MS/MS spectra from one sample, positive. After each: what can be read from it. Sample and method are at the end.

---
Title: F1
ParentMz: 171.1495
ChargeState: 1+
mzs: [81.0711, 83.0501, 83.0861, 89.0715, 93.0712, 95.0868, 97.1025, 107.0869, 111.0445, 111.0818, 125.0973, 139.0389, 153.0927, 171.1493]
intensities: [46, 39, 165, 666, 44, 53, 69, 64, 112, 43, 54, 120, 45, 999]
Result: Ion C9H19N2O+, likely [M+H]+ of C9H18N2O; structure open. RT = 0.1 min.
Chance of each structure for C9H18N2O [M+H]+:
- 3-Cyclohexyl-1,1-dimethylurea, CN(C)C(=O)NC1CCCCC1 0.25
- 1-Cyclohexyl-3-ethylurea, CCNC(=O)NC1CCCCC1 0.05
- not listed 0.70

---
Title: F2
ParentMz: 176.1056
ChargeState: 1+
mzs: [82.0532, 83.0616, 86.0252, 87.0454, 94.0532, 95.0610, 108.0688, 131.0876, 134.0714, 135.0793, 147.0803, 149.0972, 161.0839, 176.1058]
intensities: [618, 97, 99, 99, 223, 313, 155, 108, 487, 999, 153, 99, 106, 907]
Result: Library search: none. No confident formula. Low-mass fragments fit 134.0714 C7H8N3+. RT = 0.1 min

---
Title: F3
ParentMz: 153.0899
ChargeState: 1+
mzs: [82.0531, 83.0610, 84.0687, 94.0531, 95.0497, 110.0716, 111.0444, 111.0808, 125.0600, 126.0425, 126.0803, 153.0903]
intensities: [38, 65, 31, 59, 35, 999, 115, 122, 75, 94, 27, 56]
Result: Ion C9H13O2+, likely [M+H]+ of C9H12O2; structure open. RT = 0.2 min

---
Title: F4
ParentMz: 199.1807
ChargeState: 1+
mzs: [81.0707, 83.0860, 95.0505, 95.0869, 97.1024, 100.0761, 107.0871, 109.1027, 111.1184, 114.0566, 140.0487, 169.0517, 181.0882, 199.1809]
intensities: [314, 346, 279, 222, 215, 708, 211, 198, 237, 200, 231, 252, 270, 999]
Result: Best ion formula, uncertain: C11H23N2O+. This ion alone may not settle the call. RT = 0.2 min

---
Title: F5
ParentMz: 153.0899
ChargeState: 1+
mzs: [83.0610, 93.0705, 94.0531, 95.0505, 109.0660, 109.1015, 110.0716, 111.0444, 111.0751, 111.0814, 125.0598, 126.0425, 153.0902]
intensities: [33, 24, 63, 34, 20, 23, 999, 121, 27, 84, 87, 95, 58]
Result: Ion C9H13O2+, likely [M+H]+ of C9H12O2; structure open. RT = 0.5 min

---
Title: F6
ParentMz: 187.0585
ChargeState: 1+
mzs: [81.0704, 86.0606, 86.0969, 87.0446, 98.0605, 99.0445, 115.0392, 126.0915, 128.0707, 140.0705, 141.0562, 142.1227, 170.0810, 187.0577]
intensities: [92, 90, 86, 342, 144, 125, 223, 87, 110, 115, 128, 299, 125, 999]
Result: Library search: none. No confident formula. Low-mass fragments fit 115.0392 C5H7O3+, 99.0445 C5H7O2+, 87.0446 C4H7O2+. RT = 0.5 min

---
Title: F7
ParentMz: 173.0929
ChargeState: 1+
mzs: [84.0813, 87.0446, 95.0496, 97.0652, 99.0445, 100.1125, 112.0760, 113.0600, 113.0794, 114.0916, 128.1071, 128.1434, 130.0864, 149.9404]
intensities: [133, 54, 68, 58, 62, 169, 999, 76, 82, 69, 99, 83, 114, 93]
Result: Ion C7H13N2O3+, likely [M+H]+ of C7H12N2O3; structure open. RT = 0.5 min

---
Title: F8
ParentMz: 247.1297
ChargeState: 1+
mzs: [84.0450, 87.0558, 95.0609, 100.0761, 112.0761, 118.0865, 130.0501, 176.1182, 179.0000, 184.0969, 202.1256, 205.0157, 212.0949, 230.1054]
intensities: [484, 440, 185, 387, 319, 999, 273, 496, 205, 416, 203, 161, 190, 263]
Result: Ion C10H19N2O5+, likely [M+H]+ of C10H18N2O5; structure open. This scan alone may not settle the call. RT = 0.5 min.
Chance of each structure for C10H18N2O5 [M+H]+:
- gamma-glutamylvaline, CC(C)C(NC(=O)CCC(N)C(=O)O)C(=O)O 0.06
- 2-amino-5-[[(1S)-1-carboxybutyl]amino]-5-oxopentanoic acid, CCCC(NC(=O)CCC(N)C(=O)O)C(=O)O 0.04
- not listed 0.90

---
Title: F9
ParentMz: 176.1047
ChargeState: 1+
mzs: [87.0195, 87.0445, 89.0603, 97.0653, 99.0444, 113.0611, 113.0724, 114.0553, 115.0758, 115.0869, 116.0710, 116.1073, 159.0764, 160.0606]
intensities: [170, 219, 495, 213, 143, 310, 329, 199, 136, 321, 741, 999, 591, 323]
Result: Best ion formula, uncertain: C9H15NNaO+. This ion alone may not settle the call. Some main peaks are unassigned, so the spectrum may be mixed. RT = 0.5 min

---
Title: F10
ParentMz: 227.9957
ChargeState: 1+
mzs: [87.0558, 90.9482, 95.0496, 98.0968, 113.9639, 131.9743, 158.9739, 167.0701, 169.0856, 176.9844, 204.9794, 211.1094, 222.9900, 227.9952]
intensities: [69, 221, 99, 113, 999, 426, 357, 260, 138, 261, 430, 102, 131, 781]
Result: Reads as iron adduct ion (FeC7H10NO4+). RT = 0.6 min

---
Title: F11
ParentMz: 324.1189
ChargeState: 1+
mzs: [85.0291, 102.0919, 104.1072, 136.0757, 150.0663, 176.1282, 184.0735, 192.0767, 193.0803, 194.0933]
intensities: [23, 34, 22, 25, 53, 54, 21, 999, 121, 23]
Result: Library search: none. Tentative formulas, best first: C14H18N3O6+ (90% of fragment height). The first would be C14H17N3O6 as [M+H]+. Losses from the precursor: C5H8O4 to 192.0767. RT = 0.6 min

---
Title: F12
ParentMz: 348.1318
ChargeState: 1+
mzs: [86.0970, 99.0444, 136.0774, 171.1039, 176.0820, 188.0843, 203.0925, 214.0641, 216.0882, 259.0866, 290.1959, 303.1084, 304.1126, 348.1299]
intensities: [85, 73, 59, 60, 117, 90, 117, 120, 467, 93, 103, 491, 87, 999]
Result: Likely Kinetin Riboside, OCC1OC(n2cnc3c(NCc4ccco4)ncnc32)C(O)C1O or a close isomer (C15H17N5O5, [M+H]+). RT = 0.6 min.
Chance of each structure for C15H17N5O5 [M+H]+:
- Kinetin Riboside, OCC1OC(n2cnc3c(NCc4ccco4)ncnc32)C(O)C1O 0.47
- CC#Cc1nc(N)c2c(C(N)=O)cn(C3OC(CO)C(O)C3O)c2n1 0.06
- not listed 0.47

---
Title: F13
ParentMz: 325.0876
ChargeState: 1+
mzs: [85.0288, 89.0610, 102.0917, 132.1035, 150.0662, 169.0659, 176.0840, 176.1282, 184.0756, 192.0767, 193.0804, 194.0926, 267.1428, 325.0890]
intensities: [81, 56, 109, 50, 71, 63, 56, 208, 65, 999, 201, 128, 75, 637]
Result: Best ion formula, uncertain: C13H18NaO8+. This scan alone may not settle the call. RT = 0.6 min

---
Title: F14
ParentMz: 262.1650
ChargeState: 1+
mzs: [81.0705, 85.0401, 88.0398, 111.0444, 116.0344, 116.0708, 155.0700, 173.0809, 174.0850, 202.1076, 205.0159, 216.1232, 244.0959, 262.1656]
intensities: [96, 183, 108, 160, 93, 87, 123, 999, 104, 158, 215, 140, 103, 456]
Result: Best ion formula, uncertain: C12H24NO5+. RT = 0.6 min

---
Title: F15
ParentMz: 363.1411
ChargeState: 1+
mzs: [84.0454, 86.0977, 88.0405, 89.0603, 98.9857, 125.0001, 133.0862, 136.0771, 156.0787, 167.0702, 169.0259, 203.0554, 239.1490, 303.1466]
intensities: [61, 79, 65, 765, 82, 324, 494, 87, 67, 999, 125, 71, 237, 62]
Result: Ion C12H28O10P+, likely [M+H]+ of C12H27O10P; structure open. Likely class: Organic phosphoric acids and derivatives. RT = 0.6 min.
Chance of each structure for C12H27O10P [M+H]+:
- hexaethylene glycol monophosphate, O=P(O)(O)OCCOCCOCCOCCOCCOCCO 0.45
- bis[2-[2-(2-hydroxyethoxy)ethoxy]ethyl] hydrogen phosphate, O=P(O)(OCCOCCOCCO)OCCOCCOCCO 0.04
- not listed 0.51

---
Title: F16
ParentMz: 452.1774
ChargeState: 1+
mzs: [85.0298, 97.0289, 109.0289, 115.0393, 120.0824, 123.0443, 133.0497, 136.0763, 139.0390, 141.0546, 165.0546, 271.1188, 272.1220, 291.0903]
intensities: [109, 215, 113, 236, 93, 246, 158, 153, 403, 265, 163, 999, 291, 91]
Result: Tentatively COc1cc(OC2OC(COC3OCC(O)(CO)C3O)C(O)C(O)C2O)ccc1O or a related isomer (C18H26O12, [M+NH4]+). RT = 0.6 min

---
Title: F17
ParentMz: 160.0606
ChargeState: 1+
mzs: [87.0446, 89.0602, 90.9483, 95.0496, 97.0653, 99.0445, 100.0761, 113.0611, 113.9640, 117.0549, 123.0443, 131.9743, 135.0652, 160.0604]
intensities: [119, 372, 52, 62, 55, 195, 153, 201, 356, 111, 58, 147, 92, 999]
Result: Best ion formula, uncertain: C6H10NO4+. This spectrum alone may not be enough to confirm it. RT = 0.6 min

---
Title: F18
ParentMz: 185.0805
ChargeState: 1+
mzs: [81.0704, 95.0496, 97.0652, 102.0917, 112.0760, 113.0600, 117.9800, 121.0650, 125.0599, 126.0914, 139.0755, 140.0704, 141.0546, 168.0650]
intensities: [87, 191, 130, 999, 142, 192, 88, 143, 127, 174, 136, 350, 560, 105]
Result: Ion C9H13O4+, likely [M+H]+ of C9H12O4; structure open. Some main peaks are unassigned, so the spectrum may be mixed. RT = 0.6 min

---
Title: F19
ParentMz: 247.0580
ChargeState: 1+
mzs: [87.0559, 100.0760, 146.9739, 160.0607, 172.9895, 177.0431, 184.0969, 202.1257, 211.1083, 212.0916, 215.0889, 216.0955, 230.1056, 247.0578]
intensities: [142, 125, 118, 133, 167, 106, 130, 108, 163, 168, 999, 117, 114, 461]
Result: Best ion formula, uncertain: C8H16KO6+. This ion alone may not settle the call. Some main peaks are unassigned, so the spectrum may be mixed. RT = 0.6 min

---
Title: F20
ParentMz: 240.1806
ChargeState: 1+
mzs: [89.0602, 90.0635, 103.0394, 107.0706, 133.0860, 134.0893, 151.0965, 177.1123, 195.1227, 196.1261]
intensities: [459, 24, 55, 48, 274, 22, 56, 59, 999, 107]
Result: Likely 3,6,9,12-Tetraoxatetradecan-1-ol, CCOCCOCCOCCOCCO (C10H22O5, [M+NH4]+). Likely class: Organooxygen compounds. RT = 0.6 min.
Chance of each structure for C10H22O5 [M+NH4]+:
- 3,6,9,12-Tetraoxatetradecan-1-ol, CCOCCOCCOCCOCCO 0.73
- not listed 0.27

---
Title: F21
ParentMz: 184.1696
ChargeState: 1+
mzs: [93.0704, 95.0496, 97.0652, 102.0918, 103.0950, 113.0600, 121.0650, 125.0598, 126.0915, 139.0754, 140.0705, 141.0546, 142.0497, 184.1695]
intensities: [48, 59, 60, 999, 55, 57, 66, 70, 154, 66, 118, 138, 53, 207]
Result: Ion C11H22NO+, likely [M+H]+ of C11H21NO; structure open. RT = 0.6 min

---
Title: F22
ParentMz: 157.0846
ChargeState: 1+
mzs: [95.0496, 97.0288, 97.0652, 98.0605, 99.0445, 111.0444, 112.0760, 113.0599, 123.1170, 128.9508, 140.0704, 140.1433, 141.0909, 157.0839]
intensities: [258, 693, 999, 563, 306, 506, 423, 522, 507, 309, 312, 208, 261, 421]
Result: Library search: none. No confident formula. Low-mass fragments fit 98.0605 C5H8NO+, 97.0652 C6H9O+, 97.0288 C5H5O2+. RT = 0.6 min

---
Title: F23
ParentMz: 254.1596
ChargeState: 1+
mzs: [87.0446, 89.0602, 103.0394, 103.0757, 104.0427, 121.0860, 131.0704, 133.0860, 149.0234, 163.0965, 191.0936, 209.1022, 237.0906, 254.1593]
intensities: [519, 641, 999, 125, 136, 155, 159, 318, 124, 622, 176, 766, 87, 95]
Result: Ion C10H24NO6+, likely [M+NH4]+ of C10H20O6; structure open. RT = 0.7 min

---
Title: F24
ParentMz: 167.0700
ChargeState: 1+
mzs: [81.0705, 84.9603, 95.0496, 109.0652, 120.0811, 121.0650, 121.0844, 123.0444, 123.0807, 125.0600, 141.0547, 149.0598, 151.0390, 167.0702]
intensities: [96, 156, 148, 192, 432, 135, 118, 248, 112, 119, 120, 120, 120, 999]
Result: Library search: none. No confident formula. Losses from the precursor: H2O to 149.0598, C2H2O to 125.0600, CO2 to 123.0807, CH2O2 to 121.0650. Low-mass fragments fit 95.0496 C6H7O+, 81.0705 C6H9+. RT = 0.7 min

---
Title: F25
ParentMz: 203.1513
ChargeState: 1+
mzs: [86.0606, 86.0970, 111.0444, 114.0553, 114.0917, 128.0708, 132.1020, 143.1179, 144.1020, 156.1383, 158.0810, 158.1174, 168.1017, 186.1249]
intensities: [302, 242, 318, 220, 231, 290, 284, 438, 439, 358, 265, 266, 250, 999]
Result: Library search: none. Tentative formulas, best first: C8H19N4O2+ (96% of fragment height). The first would be C8H18N4O2 as [M+H]+. Losses from the precursor: NH3 to 186.1249. Low-mass fragments fit 114.0553 C5H8NO2+, 86.0970 C5H12N+, 86.0606 C4H8NO+. Often a marker: 86.0970 (leucine or isoleucine immonium); isomers are possible. RT = 0.7 min

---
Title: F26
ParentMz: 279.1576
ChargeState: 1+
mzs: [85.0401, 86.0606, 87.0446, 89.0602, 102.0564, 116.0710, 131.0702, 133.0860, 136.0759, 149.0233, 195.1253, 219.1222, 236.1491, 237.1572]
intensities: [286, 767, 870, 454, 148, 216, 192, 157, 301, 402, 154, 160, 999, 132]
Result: Best ion formula, uncertain: C16H23O4+. This scan alone may not settle the call. Some main peaks are unassigned, so the spectrum may be mixed. RT = 0.7 min

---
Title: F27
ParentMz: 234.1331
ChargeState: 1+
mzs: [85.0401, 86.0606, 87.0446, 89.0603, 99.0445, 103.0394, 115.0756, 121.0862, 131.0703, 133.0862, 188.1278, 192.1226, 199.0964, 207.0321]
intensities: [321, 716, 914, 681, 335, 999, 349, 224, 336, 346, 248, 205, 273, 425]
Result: Ion C10H20NO5+, likely [M+H]+ of C10H19NO5; structure open. RT = 0.7 min

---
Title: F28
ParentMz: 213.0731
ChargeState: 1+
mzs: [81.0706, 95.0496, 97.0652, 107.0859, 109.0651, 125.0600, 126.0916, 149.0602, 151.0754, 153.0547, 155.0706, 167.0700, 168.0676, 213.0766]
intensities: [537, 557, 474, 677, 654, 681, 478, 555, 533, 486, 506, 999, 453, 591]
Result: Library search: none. No confident formula. Low-mass fragments fit 97.0652 C6H9O+, 81.0706 C6H9+. RT = 0.7 min

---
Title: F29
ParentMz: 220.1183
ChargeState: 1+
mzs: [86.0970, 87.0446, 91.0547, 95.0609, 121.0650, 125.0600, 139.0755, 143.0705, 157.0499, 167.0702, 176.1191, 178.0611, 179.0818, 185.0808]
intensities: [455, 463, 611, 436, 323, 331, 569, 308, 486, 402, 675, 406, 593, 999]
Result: Best ion formula, uncertain: C9H18NO5+. RT = 0.7 min

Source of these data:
Listed for the study as a whole: Homo sapiens, environmental samples
Mass spectrometer: Orbitrap (Q-Exactive)
Preparation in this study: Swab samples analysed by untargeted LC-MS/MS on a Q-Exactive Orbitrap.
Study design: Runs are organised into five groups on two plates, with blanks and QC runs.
Material: swab
MassIVE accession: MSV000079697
